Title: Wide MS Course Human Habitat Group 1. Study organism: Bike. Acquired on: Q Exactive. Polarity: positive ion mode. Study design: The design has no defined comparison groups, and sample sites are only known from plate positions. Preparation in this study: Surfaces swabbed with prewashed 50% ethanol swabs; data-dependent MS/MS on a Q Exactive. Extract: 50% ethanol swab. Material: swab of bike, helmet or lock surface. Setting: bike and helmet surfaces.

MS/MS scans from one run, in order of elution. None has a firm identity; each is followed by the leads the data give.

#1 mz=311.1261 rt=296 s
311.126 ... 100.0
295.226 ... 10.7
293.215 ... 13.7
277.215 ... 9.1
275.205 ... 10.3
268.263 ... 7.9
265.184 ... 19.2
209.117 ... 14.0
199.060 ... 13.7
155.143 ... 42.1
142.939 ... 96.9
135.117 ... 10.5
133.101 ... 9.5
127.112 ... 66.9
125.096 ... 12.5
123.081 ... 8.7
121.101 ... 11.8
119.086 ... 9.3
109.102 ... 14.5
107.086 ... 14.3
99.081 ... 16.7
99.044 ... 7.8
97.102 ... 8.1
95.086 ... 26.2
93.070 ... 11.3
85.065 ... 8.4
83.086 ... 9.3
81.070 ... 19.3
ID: Small ions: 127.112 C8H15O+, 95.086 C7H11+, 81.070 C6H9+.

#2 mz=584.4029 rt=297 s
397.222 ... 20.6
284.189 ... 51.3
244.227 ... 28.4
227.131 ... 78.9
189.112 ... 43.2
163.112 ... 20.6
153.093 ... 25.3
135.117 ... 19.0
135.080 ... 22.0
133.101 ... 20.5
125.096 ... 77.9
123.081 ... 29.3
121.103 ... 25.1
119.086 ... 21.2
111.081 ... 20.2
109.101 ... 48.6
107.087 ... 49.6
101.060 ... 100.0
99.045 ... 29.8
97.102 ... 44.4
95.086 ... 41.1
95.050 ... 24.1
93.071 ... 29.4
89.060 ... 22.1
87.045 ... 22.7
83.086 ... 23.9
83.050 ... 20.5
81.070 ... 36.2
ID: Small ions: 109.101 C8H13+, 101.060 C5H9O2+, 97.102 C7H13+.

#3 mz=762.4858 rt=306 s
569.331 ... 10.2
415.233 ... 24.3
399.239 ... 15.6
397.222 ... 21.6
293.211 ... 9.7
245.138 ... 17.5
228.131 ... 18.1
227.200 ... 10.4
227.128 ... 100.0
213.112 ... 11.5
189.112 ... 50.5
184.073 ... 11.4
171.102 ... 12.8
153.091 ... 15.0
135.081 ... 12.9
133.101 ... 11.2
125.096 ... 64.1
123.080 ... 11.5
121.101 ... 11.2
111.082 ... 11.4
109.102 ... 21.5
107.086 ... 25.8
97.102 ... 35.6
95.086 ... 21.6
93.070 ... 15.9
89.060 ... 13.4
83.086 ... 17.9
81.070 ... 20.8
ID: Small ions: 107.086 C8H11+, 97.102 C7H13+, 95.086 C7H11+.

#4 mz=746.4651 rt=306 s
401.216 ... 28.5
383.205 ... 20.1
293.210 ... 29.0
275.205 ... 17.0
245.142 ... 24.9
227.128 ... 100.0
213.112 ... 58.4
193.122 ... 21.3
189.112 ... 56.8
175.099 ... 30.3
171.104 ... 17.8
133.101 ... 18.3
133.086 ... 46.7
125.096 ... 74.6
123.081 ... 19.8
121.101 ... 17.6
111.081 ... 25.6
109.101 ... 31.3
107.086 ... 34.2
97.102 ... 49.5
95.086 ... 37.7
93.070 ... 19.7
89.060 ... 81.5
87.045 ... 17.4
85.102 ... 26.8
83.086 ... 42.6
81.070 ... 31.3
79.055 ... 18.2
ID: Small ions: 133.086 C6H13O3+, 97.102 C7H13+, 89.060 C4H9O2+. Commonly read as 133.086 (polyethylene glycol unit), 89.060 (polyethylene glycol unit), though other structures fit.

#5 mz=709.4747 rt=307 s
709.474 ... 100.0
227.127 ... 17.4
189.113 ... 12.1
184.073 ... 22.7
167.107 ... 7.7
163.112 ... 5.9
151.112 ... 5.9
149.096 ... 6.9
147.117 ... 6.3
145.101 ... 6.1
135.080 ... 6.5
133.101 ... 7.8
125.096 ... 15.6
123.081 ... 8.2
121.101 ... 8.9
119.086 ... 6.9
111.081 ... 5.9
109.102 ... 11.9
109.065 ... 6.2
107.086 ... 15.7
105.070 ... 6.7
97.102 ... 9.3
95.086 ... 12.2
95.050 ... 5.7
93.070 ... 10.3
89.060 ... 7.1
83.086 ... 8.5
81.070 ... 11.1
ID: Small ions: 109.102 C8H13+, 107.086 C8H11+, 95.086 C7H11+.

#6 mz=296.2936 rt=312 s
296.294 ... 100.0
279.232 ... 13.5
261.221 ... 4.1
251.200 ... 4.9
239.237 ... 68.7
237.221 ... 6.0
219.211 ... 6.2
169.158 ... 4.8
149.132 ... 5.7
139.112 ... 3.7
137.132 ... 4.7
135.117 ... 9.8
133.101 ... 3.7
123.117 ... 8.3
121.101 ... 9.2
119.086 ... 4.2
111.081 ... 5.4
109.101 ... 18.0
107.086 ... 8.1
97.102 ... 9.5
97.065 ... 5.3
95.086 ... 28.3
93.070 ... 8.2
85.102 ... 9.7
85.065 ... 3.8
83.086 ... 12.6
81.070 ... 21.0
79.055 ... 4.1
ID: Small ions: 109.101 C8H13+, 95.086 C7H11+, 81.070 C6H9+. Candidate ion formulas, none certain: C19H38NO+ (score 0.49, explains 91%).

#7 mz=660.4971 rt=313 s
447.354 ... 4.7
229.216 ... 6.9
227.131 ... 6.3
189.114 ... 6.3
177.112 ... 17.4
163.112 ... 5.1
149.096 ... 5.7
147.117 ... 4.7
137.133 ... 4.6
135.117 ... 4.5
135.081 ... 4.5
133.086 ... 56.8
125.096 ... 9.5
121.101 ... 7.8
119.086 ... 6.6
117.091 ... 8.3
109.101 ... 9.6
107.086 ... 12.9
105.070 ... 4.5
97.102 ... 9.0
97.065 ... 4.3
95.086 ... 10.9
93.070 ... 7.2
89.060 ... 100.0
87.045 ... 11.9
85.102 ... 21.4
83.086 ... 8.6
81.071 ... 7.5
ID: Small ions: 133.086 C6H13O3+, 89.060 C4H9O2+, 85.102 C6H13+. Commonly read as 133.086 (polyethylene glycol unit), 89.060 (polyethylene glycol unit), though other structures fit.

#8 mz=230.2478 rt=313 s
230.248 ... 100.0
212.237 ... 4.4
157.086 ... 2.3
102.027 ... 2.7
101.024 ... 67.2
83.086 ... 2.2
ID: Tentative composition C14H32NO+. This spectrum alone may not be enough to confirm it.

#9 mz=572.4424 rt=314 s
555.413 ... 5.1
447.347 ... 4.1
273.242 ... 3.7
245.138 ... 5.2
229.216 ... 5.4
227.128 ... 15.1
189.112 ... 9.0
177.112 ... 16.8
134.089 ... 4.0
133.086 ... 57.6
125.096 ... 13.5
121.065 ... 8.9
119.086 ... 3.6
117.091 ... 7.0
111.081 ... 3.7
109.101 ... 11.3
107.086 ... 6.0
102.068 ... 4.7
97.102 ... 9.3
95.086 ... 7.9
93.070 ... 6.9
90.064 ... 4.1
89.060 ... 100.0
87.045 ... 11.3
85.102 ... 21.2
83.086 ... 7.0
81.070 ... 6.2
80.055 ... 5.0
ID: Small ions: 133.086 C6H13O3+, 89.060 C4H9O2+, 85.102 C6H13+. Commonly read as 133.086 (polyethylene glycol unit), 89.060 (polyethylene glycol unit), though other structures fit.

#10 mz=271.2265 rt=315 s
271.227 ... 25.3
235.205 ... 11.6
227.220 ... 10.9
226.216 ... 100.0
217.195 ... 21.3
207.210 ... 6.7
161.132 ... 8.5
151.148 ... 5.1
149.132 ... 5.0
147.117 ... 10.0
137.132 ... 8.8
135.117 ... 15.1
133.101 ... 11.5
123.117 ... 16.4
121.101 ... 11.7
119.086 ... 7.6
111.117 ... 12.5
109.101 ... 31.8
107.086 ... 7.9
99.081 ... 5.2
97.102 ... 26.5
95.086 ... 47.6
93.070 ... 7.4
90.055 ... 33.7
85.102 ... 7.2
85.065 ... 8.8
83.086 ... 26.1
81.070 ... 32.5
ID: Mass differences fit 2 H2O to 235.205, 3 H2O to 217.195. Assigned ions: 95.086 C7H11+, 81.070 C6H9+. C16H31O3+; most likely C16H30O3 as [M+H]+. No structure assigned.

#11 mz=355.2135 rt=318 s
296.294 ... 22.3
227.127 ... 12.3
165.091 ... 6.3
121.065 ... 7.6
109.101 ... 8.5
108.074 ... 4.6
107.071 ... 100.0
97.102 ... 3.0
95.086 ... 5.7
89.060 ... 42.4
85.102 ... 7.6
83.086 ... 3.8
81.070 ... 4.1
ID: Peaks explained: 109.101 C8H13+, 107.071 C4H11O3+, 89.060 C4H9O2+, 85.102 C6H13+. Tentatively 2-(2-dodecoxyethoxy)ethyl hydrogen sulfate, CCCCCCCCCCCCOCCOCCOS(=O)(=O)O or a related isomer (C16H34O6S, [M+H]+).
Chance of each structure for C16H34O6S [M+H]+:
- 2-(2-dodecoxyethoxy)ethyl hydrogen sulfate, CCCCCCCCCCCCOCCOCCOS(=O)(=O)O 54%
- something else 46%

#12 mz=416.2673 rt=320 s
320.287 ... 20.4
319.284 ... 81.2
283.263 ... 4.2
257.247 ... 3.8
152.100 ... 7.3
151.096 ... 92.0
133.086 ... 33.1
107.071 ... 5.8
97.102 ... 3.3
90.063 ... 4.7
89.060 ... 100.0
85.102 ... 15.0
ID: Main product ions: 319.284 C18H39O4+, 151.096 C6H15O4+, 133.086 C6H13O3+, 107.071 C4H11O3+, 89.060 C4H9O2+, 85.102 C6H13+. Likely 2-[2-(2-dodecoxyethoxy)ethoxy]ethyl hydrogen sulfate, CCCCCCCCCCCCOCCOCCOCCOS(=O)(=O)O or a close isomer (C18H38O7S, [M+NH4]+). Class: Organic sulfuric acids and derivatives.
Chance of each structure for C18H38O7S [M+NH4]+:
- 2-[2-(2-dodecoxyethoxy)ethoxy]ethyl hydrogen sulfate, CCCCCCCCCCCCOCCOCCOCCOS(=O)(=O)O 70%
- something else 30%

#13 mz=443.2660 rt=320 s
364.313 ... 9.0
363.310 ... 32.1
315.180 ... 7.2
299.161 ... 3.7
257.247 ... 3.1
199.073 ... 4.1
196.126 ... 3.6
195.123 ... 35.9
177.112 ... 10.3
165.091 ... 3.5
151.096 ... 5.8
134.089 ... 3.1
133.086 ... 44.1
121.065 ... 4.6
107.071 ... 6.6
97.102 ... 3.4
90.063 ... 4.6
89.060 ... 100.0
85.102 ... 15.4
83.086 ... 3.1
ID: Mass differences fit SO3 to 363.310. Assigned ions: 133.086 C6H13O3+, 89.060 C4H9O2+. Likely CCCCCCCCCCCCOCCOCCOCCOCCOS(=O)(=O)O or a close isomer (C20H42O8S, [M+H]+).
Chance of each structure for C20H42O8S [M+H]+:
- CCCCCCCCCCCCOCCOCCOCCOCCOS(=O)(=O)O 73%
- something else 27%

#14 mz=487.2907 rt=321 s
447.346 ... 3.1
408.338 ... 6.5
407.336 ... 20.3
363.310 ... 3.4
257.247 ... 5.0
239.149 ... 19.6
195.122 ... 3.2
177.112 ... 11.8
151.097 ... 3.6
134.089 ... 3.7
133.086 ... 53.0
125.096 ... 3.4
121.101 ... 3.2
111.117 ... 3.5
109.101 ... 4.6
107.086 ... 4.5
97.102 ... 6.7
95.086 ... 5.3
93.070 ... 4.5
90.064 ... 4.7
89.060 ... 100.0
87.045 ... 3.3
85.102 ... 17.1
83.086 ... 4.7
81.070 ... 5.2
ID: Mass differences fit SO3 to 407.336. Fragments: 407.336 C22H47O6+, 133.086 C6H13O3+, 89.060 C4H9O2+. Tentatively C12-alkyl-5-ethoxy-sulfate, CCCCCCCCCCCCOCCOCCOCCOCCOCCOS(=O)(=O)O or a related isomer (C22H46O9S, [M+H]+).
Chance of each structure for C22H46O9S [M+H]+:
- C12-alkyl-5-ethoxy-sulfate, CCCCCCCCCCCCOCCOCCOCCOCCOCCOS(=O)(=O)O 61%
- something else 39%

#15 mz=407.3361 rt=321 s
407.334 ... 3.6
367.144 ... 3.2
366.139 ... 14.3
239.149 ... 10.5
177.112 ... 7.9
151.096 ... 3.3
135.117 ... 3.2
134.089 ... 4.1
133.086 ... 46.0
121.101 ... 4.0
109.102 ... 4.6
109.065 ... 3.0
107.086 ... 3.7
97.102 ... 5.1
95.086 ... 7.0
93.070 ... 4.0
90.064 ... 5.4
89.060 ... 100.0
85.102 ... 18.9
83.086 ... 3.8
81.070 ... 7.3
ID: Peaks explained: 239.149 C10H23O6+, 95.086 C7H11+, 85.102 C6H13+, 81.070 C6H9+. Likely Laureth-5, CCCCCCCCCCCCOCCOCCOCCOCCOCCO or a close isomer (C22H46O6, [M+H]+).
Chance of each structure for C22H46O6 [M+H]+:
- Laureth-5, CCCCCCCCCCCCOCCOCCOCCOCCOCCO 71%
- CCCCCCCCC(C)CCOCCOCCOCCOCCOCCO 4%
- CCCCCCC(C)CCCCOCCOCCOCCOCCOCCO 3%
- something else 22%

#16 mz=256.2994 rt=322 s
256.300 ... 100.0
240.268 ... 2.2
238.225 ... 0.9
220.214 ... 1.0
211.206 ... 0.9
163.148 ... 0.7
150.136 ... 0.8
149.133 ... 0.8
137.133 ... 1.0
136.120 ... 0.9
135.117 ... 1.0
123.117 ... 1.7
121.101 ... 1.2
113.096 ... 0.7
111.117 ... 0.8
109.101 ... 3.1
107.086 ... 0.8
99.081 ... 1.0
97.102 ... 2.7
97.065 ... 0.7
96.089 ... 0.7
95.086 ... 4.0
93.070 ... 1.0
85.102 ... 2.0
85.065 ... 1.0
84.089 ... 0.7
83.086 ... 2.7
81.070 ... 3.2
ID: Fragments: 240.268 C16H34N+, 97.102 C7H13+, 85.102 C6H13+, 83.086 C6H11+. The ion is C17H38N+.

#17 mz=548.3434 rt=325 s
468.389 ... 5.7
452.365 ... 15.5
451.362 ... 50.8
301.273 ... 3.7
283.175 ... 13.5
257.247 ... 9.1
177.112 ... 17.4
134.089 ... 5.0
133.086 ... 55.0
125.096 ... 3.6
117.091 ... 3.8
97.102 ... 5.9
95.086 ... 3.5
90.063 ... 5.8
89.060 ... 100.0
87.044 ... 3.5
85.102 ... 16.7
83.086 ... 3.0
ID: Fragment formulas: 451.362 C24H51O7+, 133.086 C6H13O3+, 89.060 C4H9O2+. Tentatively CCCCCCCCCCCCOCCOCCOCCOCCOCCOCCOS(=O)(=O)O or a related isomer (C24H50O10S, [M+NH4]+).
Chance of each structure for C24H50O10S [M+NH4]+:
- CCCCCCCCCCCCOCCOCCOCCOCCOCCOCCOS(=O)(=O)O 69%
- something else 31%

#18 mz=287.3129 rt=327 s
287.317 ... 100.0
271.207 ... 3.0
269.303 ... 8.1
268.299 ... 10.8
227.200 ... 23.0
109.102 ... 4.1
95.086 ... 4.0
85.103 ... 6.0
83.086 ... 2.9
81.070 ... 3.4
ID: Mass differences fit H2O to 269.303. Small ions: 83.086 C6H11+, 81.070 C6H9+.

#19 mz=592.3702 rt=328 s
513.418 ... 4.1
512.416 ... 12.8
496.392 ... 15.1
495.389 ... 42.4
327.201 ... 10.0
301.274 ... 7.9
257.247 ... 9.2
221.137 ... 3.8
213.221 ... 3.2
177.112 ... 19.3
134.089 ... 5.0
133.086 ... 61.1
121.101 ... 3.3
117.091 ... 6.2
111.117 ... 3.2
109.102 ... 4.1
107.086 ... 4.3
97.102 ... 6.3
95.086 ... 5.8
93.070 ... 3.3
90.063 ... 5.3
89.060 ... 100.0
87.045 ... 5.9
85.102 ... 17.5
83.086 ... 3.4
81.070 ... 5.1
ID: Mass differences fit SO3 to 512.416. Assigned ions: 495.389 C26H55O8+, 327.201 C14H31O8+, 177.112 C8H17O4+, 133.086 C6H13O3+, 89.060 C4H9O2+, 85.102 C6H13+. Tentatively CCCCCCCCCCCCOCCOCCOCCOCCOCCOCCOCCOS(=O)(=O)O or a related isomer (C26H54O11S, [M+NH4]+). Class: Organic sulfuric acids and derivatives.
Chance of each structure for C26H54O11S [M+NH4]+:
- CCCCCCCCCCCCOCCOCCOCCOCCOCCOCCOCCOS(=O)(=O)O 55%
- something else 45%
